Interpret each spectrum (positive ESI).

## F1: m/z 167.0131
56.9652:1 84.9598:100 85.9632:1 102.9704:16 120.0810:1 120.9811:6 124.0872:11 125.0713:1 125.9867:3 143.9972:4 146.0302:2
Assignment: Probably not a sample metabolite as such: calcium adduct ion, CaC5H7N2O2+. Estimated probability 0.89. Eluted at 5.8 min.

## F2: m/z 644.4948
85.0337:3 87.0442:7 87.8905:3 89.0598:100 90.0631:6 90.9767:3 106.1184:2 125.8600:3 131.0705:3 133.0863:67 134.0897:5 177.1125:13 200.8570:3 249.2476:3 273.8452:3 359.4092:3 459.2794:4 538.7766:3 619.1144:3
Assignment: Ion C32H70NO11+, likely [M+NH4]+ of C32H66O11; structure open. Likely class: Organooxygen compounds. Estimated probability 0.87. Eluted at 5.8 min.
Chance of each structure for C32H66O11 [M+NH4]+: CCCCCCCCCCCCOCCOCCOCCOCCOCCOCCOCCOCCOCCOCCO (0.37); CC(C)CC(C)CC(CC(C)C)OCCOCCOCCOCCOCCOCCOCCOCCOCCOCCO (0.06); CCCCCCCCCCC(C)OCCOCCOCCOCCOCCOCCOCCOCCOCCOCCO (in silico) (0.04); none of these (0.53)
Peaks: m/z 177.1125 C8H17O4+; m/z 133.0863 C6H13O3+; m/z 89.0598 C4H9O2+; m/z 87.0442 C4H7O2+

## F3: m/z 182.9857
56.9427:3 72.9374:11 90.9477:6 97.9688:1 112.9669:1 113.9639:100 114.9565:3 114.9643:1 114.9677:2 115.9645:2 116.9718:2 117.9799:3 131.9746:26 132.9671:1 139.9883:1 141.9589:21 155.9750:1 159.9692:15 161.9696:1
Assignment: Likely inorganic or metal-containing ion. Estimated probability 0.80. Eluted at 5.8 min.

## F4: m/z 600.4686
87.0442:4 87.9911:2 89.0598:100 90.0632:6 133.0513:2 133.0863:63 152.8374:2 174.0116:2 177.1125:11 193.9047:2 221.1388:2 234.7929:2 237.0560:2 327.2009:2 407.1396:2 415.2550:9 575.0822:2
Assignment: Likely Polidocanol, CCCCCCCCCCCCOCCOCCOCCOCCOCCOCCOCCOCCOCCO or a close isomer (C30H62O10, [M+NH4]+). Likely class: Organooxygen compounds. Estimated probability 0.85. Eluted at 5.8 min.
Chance of each structure for C30H62O10 [M+NH4]+: Polidocanol, CCCCCCCCCCCCOCCOCCOCCOCCOCCOCCOCCOCCOCCO (0.85); none of these (0.15)
Peaks: m/z 415.2550 C18H39O10+; m/z 177.1125 C8H17O4+; m/z 133.0863 C6H13O3+; m/z 89.0598 C4H9O2+; m/z 87.0442 C4H7O2+

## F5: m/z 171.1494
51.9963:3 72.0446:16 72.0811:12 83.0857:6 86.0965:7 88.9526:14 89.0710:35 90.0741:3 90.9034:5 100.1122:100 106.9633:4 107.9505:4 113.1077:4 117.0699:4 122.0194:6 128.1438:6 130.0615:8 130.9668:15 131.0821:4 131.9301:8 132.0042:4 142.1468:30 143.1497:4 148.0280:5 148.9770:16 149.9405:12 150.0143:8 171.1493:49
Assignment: Ion C9H19N2O+, likely [M+H]+ of C9H18N2O; structure open. Estimated probability 0.82. Eluted at 5.8 min.
Peaks: m/z 171.1493 precursor; m/z 128.1438 C8H18N+ loss of HNCO; m/z 100.1122 C6H14N+ loss of C3H5NO; m/z 89.0710 C3H9N2O+ loss of C6H10; m/z 86.0965 C5H12N+ loss of C4H7NO; m/z 83.0857 C6H11+ loss of C3H8N2O; m/z 72.0811 C4H10N+ loss of C5H9NO; m/z 72.0446 C3H6NO+ loss of C6H13N

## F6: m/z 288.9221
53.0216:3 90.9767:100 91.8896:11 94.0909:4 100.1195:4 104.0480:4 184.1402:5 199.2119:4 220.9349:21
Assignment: Likely inorganic or metal-containing ion. Estimated probability 0.80. Eluted at 5.8 min.

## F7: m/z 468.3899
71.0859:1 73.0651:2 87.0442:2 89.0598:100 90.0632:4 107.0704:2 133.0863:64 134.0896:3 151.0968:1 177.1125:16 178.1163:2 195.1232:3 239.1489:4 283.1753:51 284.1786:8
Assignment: Ion C24H54NO7+, likely [M+NH4]+ of C24H50O7; structure open. Likely class: Organooxygen compounds. Estimated probability 0.84. Eluted at 5.9 min.
Chance of each structure for C24H50O7 [M+NH4]+: Hexaethylene glycol monododecyl ether, CCCCCCCCCCCCOCCOCCOCCOCCOCCOCCO (0.38); CCCCCCCCCCC(C)OCCOCCOCCOCCOCCOCCO (in silico) (0.05); none of these (0.57)
Peaks: m/z 283.1753 C12H27O7+

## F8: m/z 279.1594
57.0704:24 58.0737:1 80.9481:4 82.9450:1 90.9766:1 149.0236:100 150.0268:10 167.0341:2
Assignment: Candidate ion formulas, none certain: C16H23O4+, score 0.75. Top candidate: [M+H]+ of C16H22O4. Assuming C16H23O4+: fragment formulas: 149.0236 C8H5O3+, 57.0704 C4H9+. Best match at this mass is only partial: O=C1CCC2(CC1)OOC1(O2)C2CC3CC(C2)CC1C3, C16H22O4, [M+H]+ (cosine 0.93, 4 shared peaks). Eluted at 5.7 min.

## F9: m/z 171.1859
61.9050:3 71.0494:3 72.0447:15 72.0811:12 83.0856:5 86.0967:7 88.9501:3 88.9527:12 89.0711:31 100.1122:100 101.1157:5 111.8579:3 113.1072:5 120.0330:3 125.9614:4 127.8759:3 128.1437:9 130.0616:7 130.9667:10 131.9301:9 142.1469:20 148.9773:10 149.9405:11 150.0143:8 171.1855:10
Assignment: Ion C10H23N2+, likely [M+H]+ of C10H22N2; structure open. Estimated probability 0.87. Eluted at 5.8 min.
Peaks: m/z 171.1855 precursor; m/z 128.1437 C8H18N+ loss of C2H5N; m/z 113.1072 C6H13N2+ loss of C4H10; m/z 100.1122 C6H14N+ loss of C4H9N; m/z 86.0967 C5H12N+ loss of C5H11N; m/z 83.0856 C6H11+ loss of C4H12N2; m/z 72.0811 C4H10N+ loss of C6H13N

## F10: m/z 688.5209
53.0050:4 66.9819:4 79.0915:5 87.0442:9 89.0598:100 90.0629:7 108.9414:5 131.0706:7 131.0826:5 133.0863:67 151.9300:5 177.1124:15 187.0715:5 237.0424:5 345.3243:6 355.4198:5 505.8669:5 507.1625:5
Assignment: Ion C34H74NO12+, likely [M+NH4]+ of C34H70O12; structure open. Likely class: Organooxygen compounds. Estimated probability 0.84. Eluted at 5.8 min.
Chance of each structure for C34H70O12 [M+NH4]+: CCCCCCCCCCCCOCCOCCOCCOCCOCCOCCOCCOCCOCCOCCOCCO (0.36); CCCCCCCCCCC(C)OCCOCCOCCOCCOCCOCCOCCOCCOCCOCCOCCO (in silico) (0.04); none of these (0.60)
Peaks: m/z 177.1124 C8H17O4+; m/z 133.0863 C6H13O3+; m/z 131.0706 C6H11O3+; m/z 89.0598 C4H9O2+; m/z 87.0442 C4H7O2+

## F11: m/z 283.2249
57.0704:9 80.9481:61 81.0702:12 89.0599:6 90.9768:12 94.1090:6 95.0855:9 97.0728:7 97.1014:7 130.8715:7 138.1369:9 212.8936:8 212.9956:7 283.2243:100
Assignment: Likely inorganic or metal-containing ion. This scan alone may not settle the call. Estimated probability 0.78. Eluted at 5.7 min.

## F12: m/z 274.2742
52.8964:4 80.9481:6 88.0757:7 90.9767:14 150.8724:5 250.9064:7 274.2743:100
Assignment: Best ion formula, uncertain: C16H36NO2+. Eluted at 5.7 min.

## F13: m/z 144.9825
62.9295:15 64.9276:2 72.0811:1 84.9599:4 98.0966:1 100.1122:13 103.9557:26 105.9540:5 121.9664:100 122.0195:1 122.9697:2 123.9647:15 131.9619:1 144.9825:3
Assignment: Likely inorganic or metal-containing ion. Estimated probability 0.80. Eluted at 5.7 min.

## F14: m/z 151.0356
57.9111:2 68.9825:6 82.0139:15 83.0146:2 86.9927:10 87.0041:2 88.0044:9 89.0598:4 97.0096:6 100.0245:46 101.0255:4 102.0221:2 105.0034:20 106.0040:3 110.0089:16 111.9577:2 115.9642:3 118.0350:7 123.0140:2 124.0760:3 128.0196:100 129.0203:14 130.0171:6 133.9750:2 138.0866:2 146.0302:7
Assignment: Probably not a sample metabolite as such: magnesium adduct ion, MgC5H7N2O2+. Estimated probability 0.79. Eluted at 5.9 min.

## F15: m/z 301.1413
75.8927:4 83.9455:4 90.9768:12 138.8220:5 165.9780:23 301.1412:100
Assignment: Best ion formula, uncertain: C16H22NaO4+. This scan alone may not settle the call. Eluted at 5.7 min.

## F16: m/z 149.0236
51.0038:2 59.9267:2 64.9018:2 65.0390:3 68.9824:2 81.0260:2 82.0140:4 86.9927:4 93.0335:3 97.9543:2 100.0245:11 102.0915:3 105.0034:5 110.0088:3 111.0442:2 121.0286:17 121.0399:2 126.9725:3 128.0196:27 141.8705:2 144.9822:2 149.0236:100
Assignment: The ion is C8H5O3+. May be an in-source fragment. Eluted at 5.7 min.

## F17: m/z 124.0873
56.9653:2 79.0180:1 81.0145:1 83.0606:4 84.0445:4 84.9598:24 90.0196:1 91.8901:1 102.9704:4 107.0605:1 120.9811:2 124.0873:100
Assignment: Best ion formula, uncertain: C6H10N3+. This spectrum alone may not be enough to confirm it. Eluted at 5.9 min.

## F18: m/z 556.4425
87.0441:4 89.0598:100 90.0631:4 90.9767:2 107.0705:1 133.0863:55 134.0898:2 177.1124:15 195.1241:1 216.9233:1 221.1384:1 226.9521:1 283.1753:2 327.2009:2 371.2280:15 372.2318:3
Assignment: Likely Octaethylene glycol monododecyl ether, CCCCCCCCCCCCOCCOCCOCCOCCOCCOCCOCCOCCO or a close isomer (C28H58O9, [M+NH4]+). Likely class: Organooxygen compounds. Estimated probability 0.74. Eluted at 5.9 min.
Chance of each structure for C28H58O9 [M+NH4]+: Octaethylene glycol monododecyl ether, CCCCCCCCCCCCOCCOCCOCCOCCOCCOCCOCCOCCO (0.74); none of these (0.26)
Peaks: m/z 371.2280 C16H35O9+; m/z 177.1124 C8H17O4+; m/z 133.0863 C6H13O3+; m/z 89.0598 C4H9O2+

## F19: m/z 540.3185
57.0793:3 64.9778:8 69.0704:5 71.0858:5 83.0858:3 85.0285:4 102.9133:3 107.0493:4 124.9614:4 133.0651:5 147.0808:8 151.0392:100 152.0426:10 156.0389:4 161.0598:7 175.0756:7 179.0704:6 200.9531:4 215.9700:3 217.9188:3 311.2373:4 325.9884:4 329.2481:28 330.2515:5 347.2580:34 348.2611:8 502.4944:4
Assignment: Ion C28H46NO9+, likely [M+NH4]+ of C28H42O9; structure open. Likely class: Organooxygen compounds. This scan alone may not settle the call. Estimated probability 0.77. Eluted at 5.7 min.
Peaks: m/z 347.2580 C22H35O3+; m/z 329.2481 C22H33O2+; m/z 311.2373 C22H31O+; m/z 179.0704 C10H11O3+; m/z 175.0756 C11H11O2+; m/z 161.0598 C10H9O2+; m/z 151.0392 C8H7O3+; m/z 147.0808 C10H11O+; m/z 133.0651 C9H9O+; m/z 107.0493 C7H7O+; m/z 71.0858 C5H11+; m/z 69.0704 C5H9+
